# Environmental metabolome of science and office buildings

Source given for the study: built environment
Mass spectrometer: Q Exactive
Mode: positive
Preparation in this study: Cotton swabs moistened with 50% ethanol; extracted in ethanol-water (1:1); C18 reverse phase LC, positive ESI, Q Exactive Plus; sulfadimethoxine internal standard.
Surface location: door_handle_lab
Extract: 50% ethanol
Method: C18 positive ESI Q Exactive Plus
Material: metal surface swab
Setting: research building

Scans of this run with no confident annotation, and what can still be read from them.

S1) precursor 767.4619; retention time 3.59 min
strong (>30%): 133.0858 [C6H13O3+] 89.0596 [C4H9O2+]
medium (5-30%): 177.1120 [C8H17O4+] 131.0702 [C6H11O3+] 103.0389 [C4H7O3+] 87.0440 [C4H7O2+]
[M+H]+ of C34H70O18; best candidate, uncertain: HO-PEG17-OH, OCCOCCOCCOCCOCCOCCOCCOCCOCCOCCOCCOCCOCCOCCOCCOCCOCCO.
Chance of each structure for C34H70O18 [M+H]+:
  HO-PEG17-OH, OCCOCCOCCOCCOCCOCCOCCOCCOCCOCCOCCOCCOCCOCCOCCOCCOCCO: 0.54
  not listed: 0.46

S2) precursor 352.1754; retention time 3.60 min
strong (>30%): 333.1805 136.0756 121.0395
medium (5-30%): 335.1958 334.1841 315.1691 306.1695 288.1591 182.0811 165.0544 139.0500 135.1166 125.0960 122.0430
Tentative composition C18H26NO6+. Some main peaks are unassigned, so the spectrum may be mixed.

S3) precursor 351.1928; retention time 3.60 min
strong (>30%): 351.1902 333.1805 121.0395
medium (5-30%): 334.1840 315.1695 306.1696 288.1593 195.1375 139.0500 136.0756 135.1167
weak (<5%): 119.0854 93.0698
Low-mass fragments fit 139.0500 C6H7N2O2+, 136.0756 C8H10NO+, 135.1167 C10H15+.

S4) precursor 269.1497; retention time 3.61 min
strong (>30%): 269.1504 [C13H21N2O4+ (precursor)] 251.1402 223.1446 [C12H19N2O2+ (CH2O2 lost)] 95.0854 [C7H11+] 81.0698 [C6H9+] 70.0651 [C4H8N+]
medium (5-30%): 251.1990 233.1161 209.1162 [C12H17O3+ (CH4N2O lost)] 125.0596 [C7H9O2+] 109.1011 [C8H13+] 107.0854 [C8H11+] 93.0698 [C7H9+] 67.0543 [C5H7+]
Tentative composition C13H21N2O4+. The call may need more than this one scan.

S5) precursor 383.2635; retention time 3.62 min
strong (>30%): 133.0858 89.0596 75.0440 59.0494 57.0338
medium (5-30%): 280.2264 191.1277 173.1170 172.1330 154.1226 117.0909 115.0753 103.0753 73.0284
Low-mass fragments fit 173.1170 C9H17O3+, 172.1330 C9H18NO2+, 154.1226 C9H16NO+, 133.0858 C6H13O3+, 117.0909 C6H13O2+, 115.0753 C6H11O2+, 103.0753 C5H11O2+, 89.0596 C4H9O2+, 75.0440 C3H7O2+, 73.0284 C3H5O2+, 59.0494 C3H7O+, 57.0338 C3H5O+. Often a marker: 133.0858 (polyethylene glycol unit), 89.0596 (polyethylene glycol unit); isomers are possible.

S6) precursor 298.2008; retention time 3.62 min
strong (>30%): 298.2017 [C16H28NO4+ (precursor)] 223.1690 [C14H23O2+ (C2H5NO2 lost)] 205.1586 [C14H21O+ (C2H7NO3 lost)] 187.1480 [C14H19+] 147.1167 [C11H15+] 121.1011 [C9H13+] 111.0803 [C7H11O+] 109.1011 [C8H13+] 107.0854 [C8H11+] 95.0854 [C7H11+] 93.0698 [C7H9+] 83.0854 [C6H11+] 81.0698 [C6H9+] 76.0393 [C2H6NO2+]
A weak lead: FA 14:2;O amide of glycine, C16H27NO4, [M+H]+.

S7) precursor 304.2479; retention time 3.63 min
strong (>30%): 286.1649 268.2267 [C16H30NO2+ (2 H2O lost)] 251.2001 [C16H27O2+ (2 H2O + NH3 lost)] 240.1590 233.1897 [C16H25O+ (H9NO3 lost)] 113.0596 [C6H9O2+] 109.1011 [C8H13+] 106.0498 [C3H8NO3+] 95.0854 [C7H11+] 81.0698 [C6H9+] 60.0446 [C2H6NO+]
medium (5-30%): 215.1793 [C16H23+ (H11NO4 lost)] 135.1167 [C10H15+] 67.0543 [C5H7+]
Tentative composition C16H34NO4+.

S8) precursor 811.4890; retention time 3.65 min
strong (>30%): 133.0858 [C6H13O3+] 89.0596 [C4H9O2+]
medium (5-30%): 177.1121 [C8H17O4+] 131.0703 [C6H11O3+] 103.0390 [C4H7O3+] 87.0440 [C4H7O2+]
weak (<5%): 175.0968 [C8H15O4+]
Tentative composition C36H75O19+.

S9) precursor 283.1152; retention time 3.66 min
strong (>30%): 283.1152 [C12H20NaO6+ (precursor)] 76.0393
medium (5-30%): 223.1315 207.1742 189.1637 133.1011 [C10H13+] 119.0854 [C9H11+] 109.1011 [C8H13+] 107.0854 [C8H11+] 95.0854 [C7H11+] 93.0698 [C7H9+] 89.0596 [C4H9O2+] 81.0698 [C6H9+] 67.0543 [C5H7+]
Ion C12H20NaO6+, likely [M+Na]+ of C12H20O6; structure open. This ion alone may not settle the call.

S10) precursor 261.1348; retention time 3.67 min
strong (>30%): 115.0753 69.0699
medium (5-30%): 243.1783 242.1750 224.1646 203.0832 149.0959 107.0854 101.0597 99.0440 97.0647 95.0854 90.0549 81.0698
Low-mass fragments fit 115.0753 C6H11O2+, 107.0854 C8H11+, 101.0597 C5H9O2+, 99.0440 C5H7O2+, 97.0647 C6H9O+, 95.0854 C7H11+, 90.0549 C3H8NO2+, 81.0698 C6H9+, 69.0699 C5H9+.

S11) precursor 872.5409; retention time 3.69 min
strong (>30%): 133.0858 [C6H13O3+ from *CCOCCOCCO] 89.0596 [C4H9O2+ from *CCOCCO]
medium (5-30%): 177.1120 [C8H17O4+ from *CCOCCOCCOCCO] 131.0702 [C6H11O3+] 87.0440 [C4H7O2+]
weak (<5%): 175.0963 [C8H15O4+]
[M+NH4]+ of C38H78O20, probably OCCOCCOCCOCCOCCOCCOCCOCCOCCOCCOCCOCCOCCOCCOCCOCCOCCOCCOCCO.
Chance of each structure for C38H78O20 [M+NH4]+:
  OCCOCCOCCOCCOCCOCCOCCOCCOCCOCCOCCOCCOCCOCCOCCOCCOCCOCCOCCO: 0.73
  not listed: 0.27

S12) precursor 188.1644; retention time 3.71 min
strong (>30%): 142.1589 [C9H20N+ (CH2O2 lost)]
medium (5-30%): 143.1624 125.0960 [C8H13O+ (C2H9NO lost)] 124.1120 [C8H14N+ (C2H8O2 lost)] 107.0854 [C8H11+ (C2H11NO2 lost)] 97.1011 [C7H13+ (C3H9NO2 lost)] 83.0854 [C6H11+] 81.0698 [C6H9+] 79.0542 [C6H7+] 69.0699 [C5H9+]
weak (<5%): 188.1649 [C10H22NO2+ (precursor)] 170.1173 67.0543 [C5H7+] 55.0545 [C4H7+]
[M+H]+ of C10H21NO2; best candidate, uncertain: 2-Aminodecanoic acid, CCCCCCCCC(N)C(=O)O.
Chance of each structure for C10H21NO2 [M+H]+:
  2-Aminodecanoic acid, CCCCCCCCC(N)C(=O)O: 0.59
  2-amino-8-methylnonanoic acid, CC(C)CCCCCC(N)C(=O)O: 0.03
  not listed: 0.38

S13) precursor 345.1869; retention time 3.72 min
strong (>30%): 345.1879 [C15H30NaO7+ (precursor)] 273.1671 [C12H26NaO5+ (C3H4O2 lost)]
medium (5-30%): 326.2323 251.2004 109.1012 [C8H13+] 95.0855 [C7H11+] 81.0699 [C6H9+] 76.0393
weak (<5%): 308.2219 233.1899 135.1168 [C10H15+] 121.1011 [C9H13+] 107.0854 [C8H11+] 67.0543 [C5H7+]
Ion C15H30NaO7+, likely [M+Na]+ of C15H30O7; structure open. A better scan would help confirm this.
Chance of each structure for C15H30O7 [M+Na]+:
  CCCCOCCOCCOCCOCCOCCC(=O)O: 0.36
  CC(O)COC(C)COC(C)COC(C)COCCC(=O)O: 0.04
  not listed: 0.60

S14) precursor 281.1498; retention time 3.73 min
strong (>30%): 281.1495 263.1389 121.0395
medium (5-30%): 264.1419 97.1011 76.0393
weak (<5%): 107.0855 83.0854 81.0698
Neutral losses: H2O to 263.1389. Candidate ion formulas, none certain: C14H21N2O4+ (88% of fragment height). Top candidate: [M+H]+ of C14H20N2O4. Under C14H21N2O4+: fragment formulas: 263.1389 C14H19N2O3+, 121.0395 C6H5N2O+, 107.0855 C8H11+, 97.1011 C7H13+, 83.0854 C6H11+, 81.0698 C6H9+, 76.0393 C2H6NO2+.

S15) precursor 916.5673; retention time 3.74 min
strong (>30%): 133.0858 [C6H13O3+ from *CCOCCOCCO] 89.0596 [C4H9O2+ from *CCOCCO]
medium (5-30%): 177.1120 [C8H17O4+ from *CCOCCOCCOCCO] 131.0702 [C6H11O3+] 87.0440 [C4H7O2+]
weak (<5%): 175.0964 [C8H15O4+]
[M+NH4]+ of C40H82O21, probably OCCOCCOCCOCCOCCOCCOCCOCCOCCOCCOCCOCCOCCOCCOCCOCCOCCOCCOCCOCCO.
Chance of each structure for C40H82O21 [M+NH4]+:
  OCCOCCOCCOCCOCCOCCOCCOCCOCCOCCOCCOCCOCCOCCOCCOCCOCCOCCOCCOCCO: 0.77
  not listed: 0.23
